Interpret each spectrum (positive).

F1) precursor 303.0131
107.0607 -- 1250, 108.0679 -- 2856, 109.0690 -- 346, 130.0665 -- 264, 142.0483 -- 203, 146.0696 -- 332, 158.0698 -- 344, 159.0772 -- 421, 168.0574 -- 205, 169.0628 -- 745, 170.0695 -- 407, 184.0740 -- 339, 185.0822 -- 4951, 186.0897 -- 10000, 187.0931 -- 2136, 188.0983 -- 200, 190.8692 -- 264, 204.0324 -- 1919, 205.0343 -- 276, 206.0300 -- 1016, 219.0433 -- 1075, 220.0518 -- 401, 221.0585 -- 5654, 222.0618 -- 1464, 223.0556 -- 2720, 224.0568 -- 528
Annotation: Losses from the precursor: SO3 to 223.0556. Formula candidates: C10H12ClN4OS2+, score 0.10; C12H13Cl2N2OS+, score 0.08. It comes off at 45 s.

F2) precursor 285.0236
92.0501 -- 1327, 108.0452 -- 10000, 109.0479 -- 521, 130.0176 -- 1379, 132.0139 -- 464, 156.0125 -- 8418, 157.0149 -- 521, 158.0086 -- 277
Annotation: No annotation. It comes off at 162 s.

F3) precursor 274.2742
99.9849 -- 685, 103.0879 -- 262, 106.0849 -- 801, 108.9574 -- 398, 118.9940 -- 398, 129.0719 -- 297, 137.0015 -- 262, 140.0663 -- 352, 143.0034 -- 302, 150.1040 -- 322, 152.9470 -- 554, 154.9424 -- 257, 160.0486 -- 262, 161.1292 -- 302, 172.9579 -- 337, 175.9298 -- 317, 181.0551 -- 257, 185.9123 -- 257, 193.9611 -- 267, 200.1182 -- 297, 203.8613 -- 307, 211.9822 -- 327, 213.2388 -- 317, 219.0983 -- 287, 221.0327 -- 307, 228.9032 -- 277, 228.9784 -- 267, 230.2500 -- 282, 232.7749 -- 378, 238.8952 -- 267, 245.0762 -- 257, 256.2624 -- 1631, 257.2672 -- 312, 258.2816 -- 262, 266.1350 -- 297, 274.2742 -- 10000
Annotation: Ion formula probably C16H36NO2+. It comes off at 247 s.

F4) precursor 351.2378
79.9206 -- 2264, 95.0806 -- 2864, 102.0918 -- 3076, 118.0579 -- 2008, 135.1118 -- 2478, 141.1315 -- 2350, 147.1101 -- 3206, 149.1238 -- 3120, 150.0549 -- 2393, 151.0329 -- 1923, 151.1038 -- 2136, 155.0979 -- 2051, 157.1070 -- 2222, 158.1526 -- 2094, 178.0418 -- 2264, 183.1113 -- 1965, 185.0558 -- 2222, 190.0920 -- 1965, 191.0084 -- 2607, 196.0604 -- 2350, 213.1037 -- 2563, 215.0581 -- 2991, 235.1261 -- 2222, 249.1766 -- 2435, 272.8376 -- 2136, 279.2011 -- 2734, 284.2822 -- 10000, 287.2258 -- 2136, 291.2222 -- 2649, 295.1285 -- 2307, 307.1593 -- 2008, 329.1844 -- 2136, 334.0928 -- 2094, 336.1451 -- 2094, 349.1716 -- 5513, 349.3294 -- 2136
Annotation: No annotation. It comes off at 759 s.

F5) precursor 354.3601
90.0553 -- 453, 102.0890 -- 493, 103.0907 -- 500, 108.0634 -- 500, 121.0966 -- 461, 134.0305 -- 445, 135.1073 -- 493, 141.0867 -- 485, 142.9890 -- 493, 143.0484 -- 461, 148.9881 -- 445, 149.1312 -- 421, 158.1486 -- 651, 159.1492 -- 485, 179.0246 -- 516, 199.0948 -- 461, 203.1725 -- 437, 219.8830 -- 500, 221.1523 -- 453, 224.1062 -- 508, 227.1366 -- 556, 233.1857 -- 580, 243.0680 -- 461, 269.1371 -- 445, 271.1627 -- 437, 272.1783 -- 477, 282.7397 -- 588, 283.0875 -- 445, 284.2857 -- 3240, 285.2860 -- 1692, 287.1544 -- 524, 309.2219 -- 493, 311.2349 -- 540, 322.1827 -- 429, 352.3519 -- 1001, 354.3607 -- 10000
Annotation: No annotation. It comes off at 761 s.

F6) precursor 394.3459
61.9239 -- 62, 78.9878 -- 67, 118.0719 -- 89, 118.9795 -- 64, 131.0023 -- 66, 134.0966 -- 2180 [C9H12N+], 135.0991 -- 302, 137.9407 -- 62, 143.0461 -- 73, 151.0967 -- 68, 158.9942 -- 180, 164.0821 -- 65, 168.0421 -- 68, 170.0929 -- 90, 171.0003 -- 69, 181.0523 -- 96, 184.9827 -- 63, 199.0267 -- 78, 200.9935 -- 80, 201.0950 -- 67, 206.1209 -- 75, 248.0819 -- 63, 251.1693 -- 85, 282.0945 -- 66, 282.2207 -- 94 [C20H28N+], 322.2521 -- 407 [C23H32N+ (C5H12 lost)], 323.2594 -- 737 [C23H33N+•], 324.2672 -- 174 [C23H34N+ (C5H10 lost)], 337.8885 -- 65, 339.3861 -- 68, 348.7325 -- 65, 349.2269 -- 87, 355.1463 -- 87, 376.1249 -- 70, 379.1881 -- 68, 394.3461 -- 10000 [precursor]
Annotation: Ion formula probably C28H44N+. This spectrum alone may not be enough to confirm it. Confidence 0.59. It comes off at 772 s.
Chance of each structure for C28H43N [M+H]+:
  DODPA, CC(C)(C)CC(C)(C)c1ccc(Nc2ccc(C(C)(C)CC(C)(C)C)cc2)cc1 (0.26)
  CCCCCC(C)(C)c1ccc(Nc2ccc(C(C)(C)CCCCC)cc2)cc1 (0.07)
  not listed (0.67)

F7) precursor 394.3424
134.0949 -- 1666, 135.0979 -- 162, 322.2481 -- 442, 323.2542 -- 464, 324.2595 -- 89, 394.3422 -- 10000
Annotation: Formula candidates: C23H44N3O2+, score 0.19. It comes off at 783 s.

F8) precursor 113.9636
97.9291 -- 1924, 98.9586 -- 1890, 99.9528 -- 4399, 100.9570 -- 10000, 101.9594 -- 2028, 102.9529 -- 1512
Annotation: Reads as inorganic or metal-containing ion. Confidence 0.80. It comes off at 985 s.

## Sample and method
Organism or sample type: Homo sapiens
MS platform: maXis
Run details: blank or medium control
Sample: material: stool; clinical group: inflammatory bowel disease; method: C18 LC-MS/MS, positive mode, maXis
Project: IBD Biobank Stool Samples - C18-LC-MS/MS Positive Polarity
Accession: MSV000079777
